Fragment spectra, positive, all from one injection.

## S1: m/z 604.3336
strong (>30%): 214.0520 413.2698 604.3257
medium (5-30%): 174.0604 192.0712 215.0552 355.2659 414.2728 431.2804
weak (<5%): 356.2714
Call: Tentative composition C34H47NNaO7+. Estimated probability 0.64. Elutes at 6.3 min.
Structure candidates for C34H47NO7 [M+Na]+, most likely first: CC(CCC(=O)O)C1CCC2C3C(O)CC4CC(OC(=O)CC5C(=O)Nc6ccccc65)CCC4(C)C3CC(O)C12C (in silico) 0.23; none of these 0.77

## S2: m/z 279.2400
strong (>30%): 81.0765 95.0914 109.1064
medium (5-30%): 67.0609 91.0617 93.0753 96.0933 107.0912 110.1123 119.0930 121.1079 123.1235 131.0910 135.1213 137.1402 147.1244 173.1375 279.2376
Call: Fragments with one fitting formula: 147.1244 C5H15N4O+. Elutes at 6.6 min.

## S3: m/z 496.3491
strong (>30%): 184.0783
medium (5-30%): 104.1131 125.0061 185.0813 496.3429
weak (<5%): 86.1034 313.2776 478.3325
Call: Candidate ion formulas, none certain: C28H50NO4S+ 0.19. Elutes at 6.7 min.

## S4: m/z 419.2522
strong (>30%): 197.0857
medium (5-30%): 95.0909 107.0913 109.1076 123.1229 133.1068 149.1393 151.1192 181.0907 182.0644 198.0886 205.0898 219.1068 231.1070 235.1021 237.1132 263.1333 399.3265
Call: Fragments with one fitting formula: 149.1393 C5H17N4O+. Elutes at 7.0 min.

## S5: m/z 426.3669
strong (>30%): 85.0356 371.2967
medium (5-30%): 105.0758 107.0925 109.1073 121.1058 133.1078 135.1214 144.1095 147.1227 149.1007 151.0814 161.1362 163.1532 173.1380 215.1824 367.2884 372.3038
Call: No annotation. Elutes at 7.1 min.

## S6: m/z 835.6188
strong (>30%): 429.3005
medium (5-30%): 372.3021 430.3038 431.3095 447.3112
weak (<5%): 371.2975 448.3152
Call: Tentative composition C50H84NaO8+. Likely class: Steroids and steroid derivatives. Estimated probability 0.69. Elutes at 7.1 min.

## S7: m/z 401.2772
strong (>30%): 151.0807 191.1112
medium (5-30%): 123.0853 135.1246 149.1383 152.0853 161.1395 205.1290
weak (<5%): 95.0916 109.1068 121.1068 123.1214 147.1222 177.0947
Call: Tentative composition C19H37N4O5+. The call may need more than this one scan. Much of the strong signal is not assigned to this ion. Elutes at 7.2 min.

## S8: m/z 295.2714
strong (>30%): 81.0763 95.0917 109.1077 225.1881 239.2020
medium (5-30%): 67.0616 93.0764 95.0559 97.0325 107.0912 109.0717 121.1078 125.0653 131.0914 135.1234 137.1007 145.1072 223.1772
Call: Unknown. Elutes at 7.5 min.

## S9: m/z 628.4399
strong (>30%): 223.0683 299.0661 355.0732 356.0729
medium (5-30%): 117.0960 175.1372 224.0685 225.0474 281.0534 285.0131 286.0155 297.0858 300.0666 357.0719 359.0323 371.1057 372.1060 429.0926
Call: Reads as siloxane background ion. Estimated probability 0.95. Elutes at 9.1 min.

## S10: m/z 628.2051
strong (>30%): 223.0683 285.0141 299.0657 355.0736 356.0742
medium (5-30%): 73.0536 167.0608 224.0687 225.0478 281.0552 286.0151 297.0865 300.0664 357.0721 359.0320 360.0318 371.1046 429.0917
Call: Reads as siloxane background ion. A better scan would help confirm this. Estimated probability 0.93. Elutes at 9.1 min.

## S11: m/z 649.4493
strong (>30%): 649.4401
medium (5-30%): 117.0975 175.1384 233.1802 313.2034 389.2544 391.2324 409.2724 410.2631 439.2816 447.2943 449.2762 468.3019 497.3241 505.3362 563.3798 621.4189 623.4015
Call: Precursor loses C2H4 to 621.4189. Elutes at 9.9 min.

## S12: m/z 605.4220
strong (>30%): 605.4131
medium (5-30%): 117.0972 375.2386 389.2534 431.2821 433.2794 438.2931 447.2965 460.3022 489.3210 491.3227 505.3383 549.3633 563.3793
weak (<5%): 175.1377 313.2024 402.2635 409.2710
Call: Precursor loses C3H6 to 563.3793, C4H8 to 549.3633. Elutes at 10.1 min.

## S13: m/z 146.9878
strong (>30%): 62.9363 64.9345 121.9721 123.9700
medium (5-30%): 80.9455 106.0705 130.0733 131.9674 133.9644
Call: Reads as inorganic or metal-containing ion. Estimated probability 0.80. Elutes at 12.2 min.

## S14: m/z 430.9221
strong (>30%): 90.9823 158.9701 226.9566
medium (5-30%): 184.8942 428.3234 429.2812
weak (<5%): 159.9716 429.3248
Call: Reads as inorganic or metal-containing ion. A better scan would help confirm this. Estimated probability 0.60. Elutes at 12.2 min.

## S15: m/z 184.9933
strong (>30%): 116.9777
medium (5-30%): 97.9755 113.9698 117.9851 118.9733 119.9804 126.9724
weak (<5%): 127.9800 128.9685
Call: Reads as inorganic or metal-containing ion. Estimated probability 0.80. Elutes at 12.4 min.

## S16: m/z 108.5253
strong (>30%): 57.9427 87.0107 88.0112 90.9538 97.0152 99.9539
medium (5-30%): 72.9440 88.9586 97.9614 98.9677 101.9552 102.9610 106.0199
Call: Reads as inorganic or metal-containing ion. Estimated probability 0.80. Elutes at 12.4 min.

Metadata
Organism: Mus musculus
Acquired on: impact
This injection: latitude and longitude as deposited: 32.84 N, 117.26 W; material: feces; method: LC-MS C18 positive ESI, maXis Impact; infection phase: post; time: day 90 post-infection; treatment: Trypanosoma cruzi infection (CL+Luc); health: Chagas disease (infected); extract: 50% methanol
Keywords: Chagas, fecal, Trypanosoma cruzi
